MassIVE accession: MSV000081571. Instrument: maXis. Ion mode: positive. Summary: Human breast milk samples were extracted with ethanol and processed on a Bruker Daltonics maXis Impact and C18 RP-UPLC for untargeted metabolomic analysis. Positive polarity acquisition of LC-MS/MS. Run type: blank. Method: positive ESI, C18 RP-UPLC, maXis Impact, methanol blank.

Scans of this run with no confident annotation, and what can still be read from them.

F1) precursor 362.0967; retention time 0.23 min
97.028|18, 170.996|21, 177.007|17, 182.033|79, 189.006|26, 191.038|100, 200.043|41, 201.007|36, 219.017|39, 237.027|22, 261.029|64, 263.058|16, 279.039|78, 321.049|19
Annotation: Losses from the precursor: C6H10O5 to 200.043, C6H12O6 to 182.033.

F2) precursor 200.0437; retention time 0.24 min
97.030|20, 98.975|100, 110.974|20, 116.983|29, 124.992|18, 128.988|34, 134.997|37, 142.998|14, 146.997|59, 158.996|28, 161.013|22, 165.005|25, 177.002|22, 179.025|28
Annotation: Small ions: 142.998 C5H3O5+.

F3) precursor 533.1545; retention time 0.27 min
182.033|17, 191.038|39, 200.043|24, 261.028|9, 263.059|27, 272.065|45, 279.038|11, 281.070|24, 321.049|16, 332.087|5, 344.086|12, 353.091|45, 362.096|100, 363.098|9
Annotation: Losses from the precursor: C6H12O6 to 353.091. Tentative formulas, best first: C20H29N4O11S+ 0.08.
